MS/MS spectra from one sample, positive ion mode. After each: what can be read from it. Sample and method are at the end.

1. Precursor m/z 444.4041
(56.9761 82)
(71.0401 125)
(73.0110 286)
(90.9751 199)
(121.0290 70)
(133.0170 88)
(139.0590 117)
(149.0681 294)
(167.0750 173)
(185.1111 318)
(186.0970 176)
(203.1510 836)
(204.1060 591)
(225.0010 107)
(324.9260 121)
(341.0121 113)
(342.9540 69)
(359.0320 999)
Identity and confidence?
Ion formula probably C26H54NO4+. Much of the strong signal is not assigned to this ion. It comes off at 740 s.

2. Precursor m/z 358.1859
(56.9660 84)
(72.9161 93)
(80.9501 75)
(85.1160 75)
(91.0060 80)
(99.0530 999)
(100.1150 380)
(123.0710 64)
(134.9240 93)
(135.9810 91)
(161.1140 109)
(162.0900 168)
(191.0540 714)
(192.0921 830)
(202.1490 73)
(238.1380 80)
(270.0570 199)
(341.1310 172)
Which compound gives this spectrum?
Composition C17H28NO7+; not identified further. This scan alone may not settle the call. It comes off at 740 s.

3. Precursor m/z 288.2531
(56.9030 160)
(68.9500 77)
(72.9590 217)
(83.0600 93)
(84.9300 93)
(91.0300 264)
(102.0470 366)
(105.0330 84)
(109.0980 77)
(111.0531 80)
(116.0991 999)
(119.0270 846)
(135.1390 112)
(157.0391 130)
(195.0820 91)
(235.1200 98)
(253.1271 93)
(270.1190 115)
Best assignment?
Ion formula probably C16H34NO3+. It comes off at 740 s.

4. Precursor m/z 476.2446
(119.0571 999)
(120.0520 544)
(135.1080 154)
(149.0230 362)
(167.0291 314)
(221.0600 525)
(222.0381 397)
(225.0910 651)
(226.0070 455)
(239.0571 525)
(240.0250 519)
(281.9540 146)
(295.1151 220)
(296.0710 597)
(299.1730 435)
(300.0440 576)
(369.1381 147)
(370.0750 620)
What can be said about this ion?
Likely siloxane background ion. This scan alone may not settle the call. It comes off at 740 s.

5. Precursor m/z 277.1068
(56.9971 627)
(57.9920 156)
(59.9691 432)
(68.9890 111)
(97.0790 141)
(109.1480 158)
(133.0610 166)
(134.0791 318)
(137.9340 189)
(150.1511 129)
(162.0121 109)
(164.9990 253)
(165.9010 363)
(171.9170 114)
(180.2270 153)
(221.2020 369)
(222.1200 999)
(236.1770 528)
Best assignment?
No confident formula. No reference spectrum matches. It comes off at 740 s.

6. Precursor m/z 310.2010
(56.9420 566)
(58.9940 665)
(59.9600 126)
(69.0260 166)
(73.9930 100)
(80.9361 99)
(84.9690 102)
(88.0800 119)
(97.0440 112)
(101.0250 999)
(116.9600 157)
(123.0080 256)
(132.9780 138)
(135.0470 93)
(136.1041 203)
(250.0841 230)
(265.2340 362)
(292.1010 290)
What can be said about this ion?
Ion formula probably C17H28NO4+. Much of the strong signal is not assigned to this ion. It comes off at 740 s.

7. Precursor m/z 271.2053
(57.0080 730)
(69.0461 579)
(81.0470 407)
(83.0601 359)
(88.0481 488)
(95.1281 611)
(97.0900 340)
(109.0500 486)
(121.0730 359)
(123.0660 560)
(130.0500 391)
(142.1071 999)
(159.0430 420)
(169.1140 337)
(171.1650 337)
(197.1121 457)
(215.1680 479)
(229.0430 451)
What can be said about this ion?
No confident formula. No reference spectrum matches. It comes off at 741 s.

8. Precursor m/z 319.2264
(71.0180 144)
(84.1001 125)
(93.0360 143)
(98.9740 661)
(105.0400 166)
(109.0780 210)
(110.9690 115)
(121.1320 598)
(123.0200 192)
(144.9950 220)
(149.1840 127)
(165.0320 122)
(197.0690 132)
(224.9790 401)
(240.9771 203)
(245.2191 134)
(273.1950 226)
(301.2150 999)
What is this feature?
Ion formula probably C20H31O3+. It comes off at 741 s.

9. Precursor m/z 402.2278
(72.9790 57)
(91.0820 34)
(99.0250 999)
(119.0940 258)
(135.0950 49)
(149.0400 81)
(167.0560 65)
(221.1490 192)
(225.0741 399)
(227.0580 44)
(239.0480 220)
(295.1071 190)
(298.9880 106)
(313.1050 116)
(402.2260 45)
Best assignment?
Likely siloxane background ion. This scan alone may not settle the call. It comes off at 741 s.

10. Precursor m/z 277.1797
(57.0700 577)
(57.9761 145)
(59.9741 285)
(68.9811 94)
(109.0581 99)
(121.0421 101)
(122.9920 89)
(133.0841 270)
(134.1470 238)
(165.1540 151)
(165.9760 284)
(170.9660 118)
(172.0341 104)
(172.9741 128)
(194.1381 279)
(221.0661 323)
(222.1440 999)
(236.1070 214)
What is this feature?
Ion formula probably C17H25O3+. This ion alone may not settle the call. Much of the strong signal is not assigned to this ion. It comes off at 741 s.

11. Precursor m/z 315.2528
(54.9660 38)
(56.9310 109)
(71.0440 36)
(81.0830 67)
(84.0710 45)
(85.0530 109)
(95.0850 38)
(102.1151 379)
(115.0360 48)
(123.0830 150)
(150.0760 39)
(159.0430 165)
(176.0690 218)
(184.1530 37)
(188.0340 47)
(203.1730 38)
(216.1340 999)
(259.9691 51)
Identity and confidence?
Ion formula probably C18H35O4+. It comes off at 742 s.

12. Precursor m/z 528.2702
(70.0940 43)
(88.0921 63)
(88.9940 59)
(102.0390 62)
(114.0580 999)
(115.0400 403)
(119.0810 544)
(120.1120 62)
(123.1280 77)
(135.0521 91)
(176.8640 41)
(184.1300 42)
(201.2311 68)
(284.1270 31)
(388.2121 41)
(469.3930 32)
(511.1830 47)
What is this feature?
Ion formula probably C28H38N3O7+. Much of the strong signal is not assigned to this ion. It comes off at 743 s.

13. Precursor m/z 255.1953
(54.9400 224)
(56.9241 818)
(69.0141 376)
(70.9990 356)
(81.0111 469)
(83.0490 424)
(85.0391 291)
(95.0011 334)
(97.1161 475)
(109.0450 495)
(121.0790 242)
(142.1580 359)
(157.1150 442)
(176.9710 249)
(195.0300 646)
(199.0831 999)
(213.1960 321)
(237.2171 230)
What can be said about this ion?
No confident formula. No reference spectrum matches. It comes off at 743 s.

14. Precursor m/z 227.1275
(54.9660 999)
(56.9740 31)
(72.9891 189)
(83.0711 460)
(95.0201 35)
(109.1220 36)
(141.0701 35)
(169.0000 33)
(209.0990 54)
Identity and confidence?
Ion formula probably C12H19O4+. This scan alone may not settle the call. Much of the strong signal is not assigned to this ion. It comes off at 743 s.

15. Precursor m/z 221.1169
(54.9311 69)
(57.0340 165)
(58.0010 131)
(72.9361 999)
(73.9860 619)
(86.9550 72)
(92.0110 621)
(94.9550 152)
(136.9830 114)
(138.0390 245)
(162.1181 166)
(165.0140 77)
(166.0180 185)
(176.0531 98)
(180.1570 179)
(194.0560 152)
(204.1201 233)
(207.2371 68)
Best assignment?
Ion formula probably C13H17O3+. This scan alone may not settle the call. Much of the strong signal is not assigned to this ion. It comes off at 744 s.

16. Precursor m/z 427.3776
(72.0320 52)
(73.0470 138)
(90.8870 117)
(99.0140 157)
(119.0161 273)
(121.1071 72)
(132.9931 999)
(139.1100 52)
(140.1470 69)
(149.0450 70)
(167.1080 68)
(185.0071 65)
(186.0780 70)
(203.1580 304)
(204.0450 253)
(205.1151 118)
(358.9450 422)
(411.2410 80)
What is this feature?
Composition C26H51O4+; not identified further. This scan alone may not settle the call. Much of the strong signal is not assigned to this ion. It comes off at 744 s.

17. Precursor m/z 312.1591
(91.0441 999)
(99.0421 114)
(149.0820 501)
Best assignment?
Ion formula probably C19H22NO3+. This scan alone may not settle the call. Much of the strong signal is not assigned to this ion. It comes off at 744 s.

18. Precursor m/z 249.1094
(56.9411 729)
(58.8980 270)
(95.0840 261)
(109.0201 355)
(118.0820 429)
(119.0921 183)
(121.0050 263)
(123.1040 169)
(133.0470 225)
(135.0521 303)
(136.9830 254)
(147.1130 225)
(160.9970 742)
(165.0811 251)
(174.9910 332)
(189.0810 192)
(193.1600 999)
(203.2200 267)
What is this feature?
Ion formula probably C12H18NaO4+. This ion alone may not settle the call. Much of the strong signal is not assigned to this ion. It comes off at 744 s.

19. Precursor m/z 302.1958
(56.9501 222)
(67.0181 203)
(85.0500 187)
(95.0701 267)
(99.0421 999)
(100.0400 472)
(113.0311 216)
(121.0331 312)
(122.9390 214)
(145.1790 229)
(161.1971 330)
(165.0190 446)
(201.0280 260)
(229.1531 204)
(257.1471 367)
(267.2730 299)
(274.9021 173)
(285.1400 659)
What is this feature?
Ion formula probably C15H28NO5+. This scan alone may not settle the call. Much of the strong signal is not assigned to this ion. It comes off at 744 s.

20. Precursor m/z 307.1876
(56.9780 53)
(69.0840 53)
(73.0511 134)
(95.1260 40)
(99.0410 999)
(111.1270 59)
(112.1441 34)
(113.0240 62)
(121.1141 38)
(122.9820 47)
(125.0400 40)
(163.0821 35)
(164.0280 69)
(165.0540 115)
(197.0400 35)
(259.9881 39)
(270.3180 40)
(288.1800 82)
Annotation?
Ion formula probably C16H28NaO4+. It comes off at 744 s.
Peak formulas, by exact mass: 99.0410: C3H8NaO2+

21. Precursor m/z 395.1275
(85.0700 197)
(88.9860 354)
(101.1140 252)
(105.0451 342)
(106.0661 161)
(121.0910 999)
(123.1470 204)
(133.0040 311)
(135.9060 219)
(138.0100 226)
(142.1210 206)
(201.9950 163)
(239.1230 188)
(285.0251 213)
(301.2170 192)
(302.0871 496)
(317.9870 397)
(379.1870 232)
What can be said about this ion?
Composition C26H19O4+; not identified further. This scan alone may not settle the call. Much of the strong signal is not assigned to this ion. It comes off at 744 s.

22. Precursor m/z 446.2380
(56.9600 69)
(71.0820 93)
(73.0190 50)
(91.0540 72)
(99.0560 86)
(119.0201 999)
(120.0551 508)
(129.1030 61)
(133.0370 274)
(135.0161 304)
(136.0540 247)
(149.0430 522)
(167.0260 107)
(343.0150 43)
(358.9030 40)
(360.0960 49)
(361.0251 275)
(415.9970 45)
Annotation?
Ion formula probably C21H36NO9+. This scan alone may not settle the call. It comes off at 744 s.
Peak formulas, by exact mass: 149.0430: C5H9O5+; 91.0540: C7H7+

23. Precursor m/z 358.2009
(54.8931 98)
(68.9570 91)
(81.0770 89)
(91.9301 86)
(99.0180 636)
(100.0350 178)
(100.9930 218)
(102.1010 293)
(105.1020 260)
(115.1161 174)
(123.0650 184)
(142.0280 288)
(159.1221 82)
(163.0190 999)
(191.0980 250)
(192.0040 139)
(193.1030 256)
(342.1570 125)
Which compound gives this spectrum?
Composition C21H28NO4+; not identified further. This scan alone may not settle the call. Much of the strong signal is not assigned to this ion. It comes off at 745 s.

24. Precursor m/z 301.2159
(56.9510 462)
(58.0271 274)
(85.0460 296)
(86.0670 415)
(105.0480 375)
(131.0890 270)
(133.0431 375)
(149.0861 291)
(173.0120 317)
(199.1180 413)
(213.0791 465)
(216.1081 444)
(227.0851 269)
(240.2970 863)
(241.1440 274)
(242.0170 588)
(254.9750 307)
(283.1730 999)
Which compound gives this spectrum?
Ion formula probably C20H29O2+. This ion alone may not settle the call. It comes off at 745 s.

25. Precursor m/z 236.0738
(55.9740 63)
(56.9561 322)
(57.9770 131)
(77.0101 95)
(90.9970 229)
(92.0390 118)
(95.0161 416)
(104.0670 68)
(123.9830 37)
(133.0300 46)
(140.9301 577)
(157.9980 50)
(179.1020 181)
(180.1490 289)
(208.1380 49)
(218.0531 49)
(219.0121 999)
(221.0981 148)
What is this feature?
Composition C12H14NO2S+; not identified further. This scan alone may not settle the call. Much of the strong signal is not assigned to this ion. It comes off at 745 s.

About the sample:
Source: Homo sapiens
Acquired on: Orbitrap Eclipse
Sample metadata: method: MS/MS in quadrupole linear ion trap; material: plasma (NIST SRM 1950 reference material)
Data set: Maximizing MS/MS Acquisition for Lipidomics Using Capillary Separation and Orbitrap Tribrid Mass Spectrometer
